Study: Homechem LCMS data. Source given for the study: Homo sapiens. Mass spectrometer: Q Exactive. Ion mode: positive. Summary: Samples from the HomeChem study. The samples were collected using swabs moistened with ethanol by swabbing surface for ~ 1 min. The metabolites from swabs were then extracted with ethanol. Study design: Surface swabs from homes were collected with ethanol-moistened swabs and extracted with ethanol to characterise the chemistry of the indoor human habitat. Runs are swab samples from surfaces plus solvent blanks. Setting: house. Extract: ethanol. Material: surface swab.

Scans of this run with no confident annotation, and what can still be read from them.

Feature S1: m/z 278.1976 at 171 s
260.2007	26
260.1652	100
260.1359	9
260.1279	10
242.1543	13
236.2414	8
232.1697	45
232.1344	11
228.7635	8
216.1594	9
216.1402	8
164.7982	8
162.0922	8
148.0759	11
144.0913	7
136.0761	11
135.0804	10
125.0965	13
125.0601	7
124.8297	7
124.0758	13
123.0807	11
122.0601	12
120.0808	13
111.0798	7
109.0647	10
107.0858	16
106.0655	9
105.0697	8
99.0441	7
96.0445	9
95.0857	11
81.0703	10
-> Ion formula probably C13H28NO5+. This scan alone may not settle the call.

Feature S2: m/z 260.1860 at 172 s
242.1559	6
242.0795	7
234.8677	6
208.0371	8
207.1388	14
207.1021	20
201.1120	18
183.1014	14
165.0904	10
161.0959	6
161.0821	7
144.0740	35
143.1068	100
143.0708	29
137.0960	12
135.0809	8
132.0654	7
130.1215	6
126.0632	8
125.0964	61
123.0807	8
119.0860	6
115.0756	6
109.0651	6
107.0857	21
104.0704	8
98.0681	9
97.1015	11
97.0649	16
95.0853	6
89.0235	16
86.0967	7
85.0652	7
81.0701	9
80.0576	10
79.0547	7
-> Ion C13H26NO4+, likely [M+NH4]+ of C13H22O4; structure open.
Assigned peaks: 79.0547 C6H7+ | 81.0701 C6H9+ | 85.0652 C5H9O+ | 89.0235 C3H5O3+ | 95.0853 C7H11+ | 97.0649 C6H9O+ | 97.1015 C7H13+ | 107.0857 C8H11+ | 109.0651 C7H9O+ | 115.0756 C6H11O2+ | 119.0860 C9H11+ | 137.0960 C9H13O+ | 143.0708 C7H11O3+ | 143.1068 C8H15O2+ | 161.0959 C11H13O+ | 165.0904 C10H13O2+ | 183.1014 C10H15O3+ | 201.1120 C10H17O4+ | 207.1388 C13H19O2+

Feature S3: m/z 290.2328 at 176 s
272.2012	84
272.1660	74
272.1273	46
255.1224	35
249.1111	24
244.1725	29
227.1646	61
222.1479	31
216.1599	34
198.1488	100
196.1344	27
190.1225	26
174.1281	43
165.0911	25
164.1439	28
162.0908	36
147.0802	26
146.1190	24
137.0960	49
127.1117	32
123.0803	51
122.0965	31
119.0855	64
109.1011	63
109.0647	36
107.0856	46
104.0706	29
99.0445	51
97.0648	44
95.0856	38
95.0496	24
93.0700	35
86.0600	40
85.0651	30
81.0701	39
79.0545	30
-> Composition C15H32NO4+; not identified further. This scan alone may not settle the call.
Assigned peaks: 79.0545 C6H7+ | 81.0701 C6H9+ | 85.0651 C5H9O+ | 93.0700 C7H9+ | 95.0496 C6H7O+ | 95.0856 C7H11+ | 97.0648 C6H9O+ | 99.0445 C5H7O2+ | 107.0856 C8H11+ | 109.0647 C7H9O+ | 109.1011 C8H13+ | 119.0855 C9H11+ | 127.1117 C8H15O+ | 137.0960 C9H13O+ | 147.0802 C10H11O+ | 174.1281 C12H16N+ | 216.1599 C11H22NO3+ | 227.1646 C13H23O3+
